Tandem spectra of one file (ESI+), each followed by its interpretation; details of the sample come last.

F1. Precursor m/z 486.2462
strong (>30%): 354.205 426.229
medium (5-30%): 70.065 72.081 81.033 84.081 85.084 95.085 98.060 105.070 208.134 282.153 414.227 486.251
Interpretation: Candidate ion formulas, none certain: C25H37NNaO7+ (85% of fragment height). Low-mass fragments fit 84.081 C5H10N+, 81.033 C5H5O+, 70.065 C4H8N+. Eluted at 469 s.

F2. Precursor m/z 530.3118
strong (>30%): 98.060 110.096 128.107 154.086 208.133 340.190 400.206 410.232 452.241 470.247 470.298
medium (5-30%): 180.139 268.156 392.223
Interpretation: Low-mass fragments fit 154.086 C8H12NO2+, 110.096 C7H12N+, 98.060 C5H8NO+. Eluted at 474 s.

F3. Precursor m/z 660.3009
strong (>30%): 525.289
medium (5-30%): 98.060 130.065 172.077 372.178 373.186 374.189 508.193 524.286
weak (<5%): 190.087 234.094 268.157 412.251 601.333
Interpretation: Ion C33H43N5NaO8+, likely [M+Na]+ of C33H43N5O8; structure open. Another ion of the same compound would help confirm this. Estimated probability 0.78. Eluted at 474 s.

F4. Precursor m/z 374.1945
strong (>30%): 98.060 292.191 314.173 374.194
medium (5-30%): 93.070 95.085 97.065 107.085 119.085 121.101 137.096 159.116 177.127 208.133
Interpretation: Peaks explained: 314.173 C17H25NNaO3+, 292.191 C17H26NO3+, 159.116 C12H15+, 119.085 C9H11+, 98.060 C5H8NO+, 95.085 C7H11+. [M+Na]+ of C19H29NO5; a weak lead is CC(=O)OC(C)C=CC(=O)NC1CC(C)C(CC=C(C)C=O)OC1C or something close to it. Estimated probability 0.51. Eluted at 475 s.
Chance of each structure for C19H29NO5 [M+Na]+: CC(=O)OC(C)C=CC(=O)NC1CC(C)C(CC=C(C)C=O)OC1C: 38% | none of these: 62%

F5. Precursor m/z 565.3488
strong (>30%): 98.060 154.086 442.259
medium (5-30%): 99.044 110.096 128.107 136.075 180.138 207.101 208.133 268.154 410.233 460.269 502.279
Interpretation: Ion C30H49N2O8+, likely [M+NH4]+ of C30H45NO8; structure open. Estimated probability 0.75. Eluted at 478 s.
Chance of each structure for C30H45NO8 [M+NH4]+: CC(C=CC1CC2(CO2)CC(CC(=O)O)O1)=CCC1OC(C)C(NC(=O)C=CC(C)OC(=O)C(C)C)CC1C (in silico): 9% | COC(=O)CC1CC2(CO2)C(C)C(C=CC(C)=CCC2OC(C)C(NC(=O)C=CC(C)OC(C)=O)CC2C)O1: 6% | CCC(=O)CC1CC2(CO2)C(O)C(C=CC(C)=CCC2OC(C)C(NC(=O)C=CC(C)OC(C)=O)CC2C)O1: 6% | none of these: 79%

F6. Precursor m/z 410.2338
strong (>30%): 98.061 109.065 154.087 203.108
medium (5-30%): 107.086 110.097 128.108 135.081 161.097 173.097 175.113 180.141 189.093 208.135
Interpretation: Ion formula probably C25H32NO4+. This scan alone may not settle the call. Estimated probability 0.71. Eluted at 480 s.

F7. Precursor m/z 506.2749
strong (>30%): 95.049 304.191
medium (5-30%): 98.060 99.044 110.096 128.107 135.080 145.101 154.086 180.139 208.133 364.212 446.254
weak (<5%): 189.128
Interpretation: Ion C27H40NO8+, likely [M+H]+ of C27H39NO8; structure open. Estimated probability 0.85. Eluted at 480 s.

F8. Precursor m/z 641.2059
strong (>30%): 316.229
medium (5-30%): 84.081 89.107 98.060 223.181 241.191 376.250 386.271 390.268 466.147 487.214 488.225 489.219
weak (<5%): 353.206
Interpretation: Low-mass fragments fit 98.060 C5H8NO+, 89.107 C4H13N2+, 84.081 C5H10N+. Eluted at 480 s.

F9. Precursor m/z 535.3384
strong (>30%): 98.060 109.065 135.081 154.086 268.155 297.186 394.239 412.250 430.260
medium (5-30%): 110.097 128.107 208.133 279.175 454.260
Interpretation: Ion C29H47N2O7+, likely [M+H]+ of C29H46N2O7; structure open. Estimated probability 0.78. Eluted at 482 s.

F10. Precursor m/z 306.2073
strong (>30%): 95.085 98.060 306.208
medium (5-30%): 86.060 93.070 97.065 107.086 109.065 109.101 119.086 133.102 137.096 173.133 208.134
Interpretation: Ion formula probably C18H28NO3+. Estimated probability 0.85. Eluted at 483 s.

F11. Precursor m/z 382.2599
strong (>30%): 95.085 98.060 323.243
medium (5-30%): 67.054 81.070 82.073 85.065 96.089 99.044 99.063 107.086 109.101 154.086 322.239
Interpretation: Ion formula probably C21H36NO5+. Estimated probability 0.57. Eluted at 487 s.

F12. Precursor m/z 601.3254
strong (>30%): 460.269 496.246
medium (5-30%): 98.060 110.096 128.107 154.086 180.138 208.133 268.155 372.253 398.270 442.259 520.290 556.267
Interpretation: Candidate ion formulas, none certain: C29H50N2O9P+ (100% of fragment height). Low-mass fragments fit 154.086 C8H12NO2+, 128.107 C7H14NO+, 98.060 C5H8NO+. Eluted at 489 s.

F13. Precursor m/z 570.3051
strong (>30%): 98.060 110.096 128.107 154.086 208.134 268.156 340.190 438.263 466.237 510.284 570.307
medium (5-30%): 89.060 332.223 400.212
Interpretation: Ion formula probably C30H45NNaO8+. Estimated probability 0.64. Eluted at 489 s.
Chance of each structure for C30H45NO8 [M+Na]+: CC(=O)OC(C)C=CC(=O)NC1CC(C)C(CC=C(C)C=CC2OC(C(C)C(=O)O)CC3(CC3)C2O)OC1C: 19% | CCC(=O)CC1CC2(CO2)C(O)C(C=CC(C)=CCC2OC(C)C(NC(=O)C=CC(C)OC(C)=O)CC2C)O1: 19% | C=CCOC1(C)CC2(CO2)C(O)C(C=CC(C)=CCC2OC(C)C(NC(=O)C=CC(C)OC(C)=O)CC2C)O1: 9% | C=C1CC(C)(OC)OC(C=CC(C)=CCC2OC(C)C(NC(=O)C=CC(C)OC(C)=O)CC2C)C1OC(C)=O: 6% | COC(=O)CC1CC2(CO2)C(C)C(C=CC(C)=CCC2OC(C)C(NC(=O)C=CC(C)OC(C)=O)CC2C)O1: 5% | none of these: 42%

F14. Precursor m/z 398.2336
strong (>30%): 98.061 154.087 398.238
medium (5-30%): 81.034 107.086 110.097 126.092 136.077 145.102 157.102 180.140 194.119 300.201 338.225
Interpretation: Ion formula probably C24H32NO4+. Another ion of the same compound would help confirm this. Estimated probability 0.77. Eluted at 490 s.

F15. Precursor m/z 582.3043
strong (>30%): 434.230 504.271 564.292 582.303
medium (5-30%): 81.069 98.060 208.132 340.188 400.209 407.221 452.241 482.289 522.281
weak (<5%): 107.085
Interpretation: Ion formula probably C31H45NNaO8+. Estimated probability 0.81. Eluted at 490 s.

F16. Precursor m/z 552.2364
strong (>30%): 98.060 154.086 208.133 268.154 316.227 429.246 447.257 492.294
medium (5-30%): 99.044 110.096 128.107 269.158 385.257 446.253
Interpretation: The ion is C28H39ClNO8+. Another ion of the same compound would help confirm this. Estimated probability 0.91. Eluted at 492 s.

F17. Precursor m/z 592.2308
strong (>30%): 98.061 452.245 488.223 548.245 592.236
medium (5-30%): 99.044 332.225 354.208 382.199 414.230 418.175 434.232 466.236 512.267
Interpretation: Ion formula probably C28H40ClNNaO9+. Another ion of the same compound would help confirm this. Eluted at 492 s.

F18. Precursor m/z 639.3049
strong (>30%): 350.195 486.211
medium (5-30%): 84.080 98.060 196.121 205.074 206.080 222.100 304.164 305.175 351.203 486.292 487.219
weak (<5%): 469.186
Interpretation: Ion formula probably C28H48NO15+. What was isolated is the M+1 isotope of that ion. Estimated probability 0.55. Eluted at 493 s.

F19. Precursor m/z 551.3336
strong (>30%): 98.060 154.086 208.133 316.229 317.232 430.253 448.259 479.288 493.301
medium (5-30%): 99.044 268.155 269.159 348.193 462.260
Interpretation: Ion formula probably C29H47N2O8+. Estimated probability 0.82. Eluted at 494 s.

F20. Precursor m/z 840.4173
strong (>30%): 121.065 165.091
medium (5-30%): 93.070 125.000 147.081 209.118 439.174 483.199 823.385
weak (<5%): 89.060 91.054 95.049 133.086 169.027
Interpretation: Low-mass fragments fit 121.065 C8H9O+, 93.070 C7H9+. Eluted at 495 s.

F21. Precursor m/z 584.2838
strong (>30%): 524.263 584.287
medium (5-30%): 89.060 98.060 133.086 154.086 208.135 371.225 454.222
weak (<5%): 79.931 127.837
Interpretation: Neutral losses: C2H4O2 to 524.263. Low-mass fragments fit 133.086 C6H13O3+, 98.060 C5H8NO+, 89.060 C4H9O2+. Eluted at 499 s.

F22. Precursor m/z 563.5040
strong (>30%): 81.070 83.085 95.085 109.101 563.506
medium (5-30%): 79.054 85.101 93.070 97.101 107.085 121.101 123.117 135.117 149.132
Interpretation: Fragments: 135.117 C10H15+, 109.101 C8H13+, 97.101 C7H13+, 95.085 C7H11+, 83.085 C6H11+, 81.070 C6H9+. Ion formula probably C36H67O4+. Eluted at 499 s.

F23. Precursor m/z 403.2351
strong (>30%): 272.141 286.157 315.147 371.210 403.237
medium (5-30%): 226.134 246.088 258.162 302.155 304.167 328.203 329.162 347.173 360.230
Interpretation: Neutral losses: HNCO to 360.230, C2H5NO2 to 328.203. Eluted at 500 s.

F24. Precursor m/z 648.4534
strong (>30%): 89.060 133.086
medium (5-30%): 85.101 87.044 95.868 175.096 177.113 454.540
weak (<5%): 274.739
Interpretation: Ion C30H66NO13+, likely [M+NH4]+ of C30H62O13; structure open. Likely class: Organooxygen compounds. Estimated probability 0.77. Eluted at 500 s.
Chance of each structure for C30H62O13 [M+NH4]+: CC(CO)OCC(C)OCC(C)OCC(C)OCC(C)OCC(C)OCCOCCOCCOCCOCCOCCO (in silico): 10% | CCCCCCOCCOCCOCCOCCOCCOCCOCCOCCOCCOCCOCCOCCO: 3% | none of these: 87%

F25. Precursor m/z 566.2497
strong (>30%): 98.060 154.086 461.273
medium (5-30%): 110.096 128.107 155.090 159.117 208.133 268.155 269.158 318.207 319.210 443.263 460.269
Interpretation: Ion formula probably C27H42ClNNaO8+. This scan alone may not settle the call. Estimated probability 0.63. Eluted at 501 s.
Chance of each structure for C27H42ClNO8 [M+Na]+: CC(=O)OC(C)C=CC(=O)NC1CC(C)C(CC=C(C)C=CC2OC(C)(O)CC(O)(CCl)C2O)OC1C: 22% | none of these: 78%

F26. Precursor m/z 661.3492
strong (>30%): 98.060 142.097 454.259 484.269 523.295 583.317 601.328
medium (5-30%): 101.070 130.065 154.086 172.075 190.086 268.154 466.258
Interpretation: Candidate ion formulas, none certain: C30H53N4O10S+ (100% of fragment height). Neutral losses: C2H4O2 to 601.328. Low-mass fragments fit 142.097 C6H12N3O+, 130.065 C9H8N+, 101.070 C4H9N2O+. Eluted at 501 s.

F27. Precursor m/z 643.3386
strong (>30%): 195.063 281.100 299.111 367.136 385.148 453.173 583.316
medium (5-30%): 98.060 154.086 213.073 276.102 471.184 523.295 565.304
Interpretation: Neutral losses: C2H4O2 to 583.316. Low-mass fragments fit 154.086 C8H12NO2+, 98.060 C5H8NO+. Eluted at 501 s.

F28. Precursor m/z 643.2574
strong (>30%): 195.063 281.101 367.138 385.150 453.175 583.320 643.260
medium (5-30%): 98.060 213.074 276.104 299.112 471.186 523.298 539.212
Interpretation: [M+Na]+ of C28H44O15, probably CC(O)CC(=O)OC(C)CC(=O)OC(C)CC(=O)OC(C)CC(=O)OC(C)CC(=O)OC(C)CC(=O)OC(C)CC(=O)O. This scan alone may not settle the call. Estimated probability 0.74. Eluted at 502 s.
Chance of each structure for C28H44O15 [M+Na]+: CC(O)CC(=O)OC(C)CC(=O)OC(C)CC(=O)OC(C)CC(=O)OC(C)CC(=O)OC(C)CC(=O)OC(C)CC(=O)O: 74% | none of these: 26%

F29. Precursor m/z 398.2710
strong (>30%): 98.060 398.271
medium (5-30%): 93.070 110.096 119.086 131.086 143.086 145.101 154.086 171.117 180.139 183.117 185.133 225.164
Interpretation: Ion formula probably C25H36NO3+. Estimated probability 0.56. Eluted at 503 s.

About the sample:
Sample origin: Burkholderia
Instrument: Orbitrap ID-X
Preparation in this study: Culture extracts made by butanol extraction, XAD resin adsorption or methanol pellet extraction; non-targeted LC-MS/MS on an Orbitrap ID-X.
Medium: M9
Extract: butanol
Method: Orbitrap ID-X LC-MS/MS
Data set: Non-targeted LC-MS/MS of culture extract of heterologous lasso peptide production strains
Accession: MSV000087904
